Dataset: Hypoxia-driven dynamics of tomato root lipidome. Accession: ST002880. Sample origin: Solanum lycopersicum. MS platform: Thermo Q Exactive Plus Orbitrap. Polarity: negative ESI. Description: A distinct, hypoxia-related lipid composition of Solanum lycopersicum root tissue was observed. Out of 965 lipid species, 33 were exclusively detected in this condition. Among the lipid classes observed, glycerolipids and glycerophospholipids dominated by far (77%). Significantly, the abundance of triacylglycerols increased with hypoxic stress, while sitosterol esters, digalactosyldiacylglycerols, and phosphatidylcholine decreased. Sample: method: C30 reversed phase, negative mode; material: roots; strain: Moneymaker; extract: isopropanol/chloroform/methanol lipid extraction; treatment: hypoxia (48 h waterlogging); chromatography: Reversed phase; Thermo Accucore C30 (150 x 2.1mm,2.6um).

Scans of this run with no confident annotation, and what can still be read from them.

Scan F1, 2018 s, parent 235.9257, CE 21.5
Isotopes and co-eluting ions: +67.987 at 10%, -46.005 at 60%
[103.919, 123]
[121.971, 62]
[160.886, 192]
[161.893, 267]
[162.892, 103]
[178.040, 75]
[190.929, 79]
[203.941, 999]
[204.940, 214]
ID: Reads as inorganic or metal-containing ion.

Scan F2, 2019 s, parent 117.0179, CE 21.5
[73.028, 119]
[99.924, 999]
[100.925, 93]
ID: Reads as inorganic or metal-containing ion. The spectrum may be mixed.

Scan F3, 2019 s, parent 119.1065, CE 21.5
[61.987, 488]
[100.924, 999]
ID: Reads as inorganic or metal-containing ion. This scan alone may not settle the call. The spectrum may be mixed.

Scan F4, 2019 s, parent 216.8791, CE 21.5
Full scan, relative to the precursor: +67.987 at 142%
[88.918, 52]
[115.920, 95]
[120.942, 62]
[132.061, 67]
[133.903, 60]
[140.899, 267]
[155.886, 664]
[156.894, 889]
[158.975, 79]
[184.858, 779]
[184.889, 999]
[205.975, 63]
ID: Reads as inorganic or metal-containing ion.

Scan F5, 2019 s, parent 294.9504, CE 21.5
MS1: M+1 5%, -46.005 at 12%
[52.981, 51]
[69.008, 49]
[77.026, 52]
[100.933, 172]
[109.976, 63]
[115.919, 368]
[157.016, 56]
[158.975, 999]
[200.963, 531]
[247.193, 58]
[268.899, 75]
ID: Reads as inorganic or metal-containing ion.

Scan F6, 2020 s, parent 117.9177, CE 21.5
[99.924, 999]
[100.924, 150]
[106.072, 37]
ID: Reads as inorganic or metal-containing ion. This scan alone may not settle the call. The spectrum may be mixed.

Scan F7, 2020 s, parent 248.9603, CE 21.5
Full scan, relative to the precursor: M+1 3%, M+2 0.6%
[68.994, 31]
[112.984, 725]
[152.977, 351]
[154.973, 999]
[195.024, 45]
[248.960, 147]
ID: Reads as inorganic or metal-containing ion.

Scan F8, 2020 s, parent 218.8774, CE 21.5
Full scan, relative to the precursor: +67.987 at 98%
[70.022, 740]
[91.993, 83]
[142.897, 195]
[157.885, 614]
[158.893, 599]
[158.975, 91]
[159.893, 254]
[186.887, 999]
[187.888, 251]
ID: Reads as inorganic or metal-containing ion.

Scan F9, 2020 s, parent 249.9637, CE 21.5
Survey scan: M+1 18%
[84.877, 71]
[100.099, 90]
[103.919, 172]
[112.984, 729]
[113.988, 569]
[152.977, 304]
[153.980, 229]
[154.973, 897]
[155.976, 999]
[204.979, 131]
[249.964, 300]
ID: Reads as inorganic or metal-containing ion.

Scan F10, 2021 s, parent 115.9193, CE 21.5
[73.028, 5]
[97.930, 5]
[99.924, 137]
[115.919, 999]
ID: Reads as inorganic or metal-containing ion. This scan alone may not settle the call.

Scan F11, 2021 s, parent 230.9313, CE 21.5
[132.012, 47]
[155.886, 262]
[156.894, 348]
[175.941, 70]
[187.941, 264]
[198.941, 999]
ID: Reads as inorganic or metal-containing ion.

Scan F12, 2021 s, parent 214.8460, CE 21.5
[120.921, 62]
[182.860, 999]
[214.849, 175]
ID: Reads as inorganic or metal-containing ion. The spectrum may be mixed.

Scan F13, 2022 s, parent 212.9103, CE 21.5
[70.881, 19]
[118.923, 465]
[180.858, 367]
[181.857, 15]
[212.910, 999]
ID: Reads as inorganic or metal-containing ion.

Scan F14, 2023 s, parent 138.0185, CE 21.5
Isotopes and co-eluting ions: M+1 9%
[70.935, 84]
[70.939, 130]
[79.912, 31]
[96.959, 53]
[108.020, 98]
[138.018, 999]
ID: Reads as inorganic or metal-containing ion.

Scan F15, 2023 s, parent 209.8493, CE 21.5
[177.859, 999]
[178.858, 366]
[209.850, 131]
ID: Reads as inorganic or metal-containing ion.
